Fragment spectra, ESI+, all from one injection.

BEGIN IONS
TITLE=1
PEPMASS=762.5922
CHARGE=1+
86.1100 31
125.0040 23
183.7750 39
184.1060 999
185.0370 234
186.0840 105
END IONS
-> Ion formula probably C42H83NO8P+. What was isolated is the M+2 isotope of that ion. RT 2973 s.

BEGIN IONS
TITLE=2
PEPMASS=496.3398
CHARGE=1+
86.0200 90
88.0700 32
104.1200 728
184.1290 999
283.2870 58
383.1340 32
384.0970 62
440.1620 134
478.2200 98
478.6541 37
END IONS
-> Ion formula probably C24H51NO7P+. This scan alone may not settle the call. Some main peaks are unassigned, so the spectrum may be mixed. RT 2972 s.

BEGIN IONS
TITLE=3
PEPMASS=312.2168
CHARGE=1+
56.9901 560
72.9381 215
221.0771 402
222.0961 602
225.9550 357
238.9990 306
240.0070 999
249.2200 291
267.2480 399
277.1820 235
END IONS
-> Ion formula probably C17H30NO4+. Some main peaks are unassigned, so the spectrum may be mixed. RT 2972 s.

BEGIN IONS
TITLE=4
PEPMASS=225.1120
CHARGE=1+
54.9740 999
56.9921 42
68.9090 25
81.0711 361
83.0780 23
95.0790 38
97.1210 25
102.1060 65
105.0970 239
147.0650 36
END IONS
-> Ion formula C12H17O4+; adduct and structure open. This scan alone may not settle the call. RT 2973 s.

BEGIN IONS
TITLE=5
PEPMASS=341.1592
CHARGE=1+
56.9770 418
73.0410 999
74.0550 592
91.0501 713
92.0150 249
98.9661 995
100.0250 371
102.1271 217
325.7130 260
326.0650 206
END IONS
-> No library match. No formula scored well. RT 2972 s.

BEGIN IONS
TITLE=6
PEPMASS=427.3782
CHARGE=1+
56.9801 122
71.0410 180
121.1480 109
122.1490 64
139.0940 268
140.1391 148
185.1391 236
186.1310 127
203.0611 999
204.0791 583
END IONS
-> Ion formula C26H51O4+; adduct and structure open. This scan alone may not settle the call. Some main peaks are unassigned, so the spectrum may be mixed. RT 2973 s.

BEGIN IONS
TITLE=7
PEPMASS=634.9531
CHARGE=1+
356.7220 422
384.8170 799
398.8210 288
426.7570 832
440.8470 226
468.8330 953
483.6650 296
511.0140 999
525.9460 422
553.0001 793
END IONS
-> Reads as inorganic or metal-containing ion. Confidence 0.65. RT 2972 s.

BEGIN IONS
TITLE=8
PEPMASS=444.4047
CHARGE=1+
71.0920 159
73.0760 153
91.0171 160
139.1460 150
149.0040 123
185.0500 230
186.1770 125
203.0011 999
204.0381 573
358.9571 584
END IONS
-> Ion formula probably C26H54NO4+. Some main peaks are unassigned, so the spectrum may be mixed. RT 2973 s.

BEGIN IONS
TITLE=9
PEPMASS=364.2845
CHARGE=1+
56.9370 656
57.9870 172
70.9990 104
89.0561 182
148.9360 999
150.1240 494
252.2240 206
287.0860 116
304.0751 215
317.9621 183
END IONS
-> Ion formula probably C22H38NO3+. Some main peaks are unassigned, so the spectrum may be mixed. RT 2973 s.

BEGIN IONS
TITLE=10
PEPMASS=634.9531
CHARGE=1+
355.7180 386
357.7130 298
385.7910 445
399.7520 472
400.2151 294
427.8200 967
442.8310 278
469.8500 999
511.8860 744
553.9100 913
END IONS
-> Reads as inorganic or metal-containing ion. Confidence 0.65. RT 2973 s.

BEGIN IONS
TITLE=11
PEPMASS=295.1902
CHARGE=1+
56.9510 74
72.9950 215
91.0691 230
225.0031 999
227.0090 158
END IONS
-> Ion formula probably C17H27O4+. This ion alone may not settle the call. Some main peaks are unassigned, so the spectrum may be mixed. RT 2973 s.

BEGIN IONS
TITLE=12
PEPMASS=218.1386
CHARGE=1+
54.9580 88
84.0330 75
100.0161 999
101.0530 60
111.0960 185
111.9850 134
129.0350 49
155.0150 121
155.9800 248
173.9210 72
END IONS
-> Ion formula probably C10H20NO4+. Confidence 0.85. RT 2973 s.

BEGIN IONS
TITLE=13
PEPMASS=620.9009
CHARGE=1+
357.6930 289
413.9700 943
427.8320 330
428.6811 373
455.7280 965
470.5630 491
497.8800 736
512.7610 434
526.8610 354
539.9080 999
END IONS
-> Reads as inorganic or metal-containing ion. Confidence 0.65. RT 2972 s.

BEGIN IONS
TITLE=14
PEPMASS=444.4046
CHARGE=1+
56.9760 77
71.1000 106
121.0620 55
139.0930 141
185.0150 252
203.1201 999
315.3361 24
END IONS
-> Ion formula probably C26H54NO4+. This scan alone may not settle the call. Some main peaks are unassigned, so the spectrum may be mixed. RT 2972 s.

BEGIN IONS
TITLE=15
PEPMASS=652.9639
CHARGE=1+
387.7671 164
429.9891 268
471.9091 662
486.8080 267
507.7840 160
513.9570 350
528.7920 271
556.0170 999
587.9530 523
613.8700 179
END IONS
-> Reads as inorganic or metal-containing ion. Confidence 0.65. RT 2973 s.

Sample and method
Organism or sample type: Homo sapiens
MS platform: Orbitrap Eclipse
Study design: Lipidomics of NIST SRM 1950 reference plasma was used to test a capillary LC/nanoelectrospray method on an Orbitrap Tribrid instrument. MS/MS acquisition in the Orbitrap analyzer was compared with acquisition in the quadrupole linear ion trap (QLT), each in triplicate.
Method: MS/MS in quadrupole linear ion trap
Material: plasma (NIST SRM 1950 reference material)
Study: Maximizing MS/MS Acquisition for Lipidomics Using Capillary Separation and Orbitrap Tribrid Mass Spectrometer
Keywords: lipidomics, nanoLC, tribrid instrument
Repository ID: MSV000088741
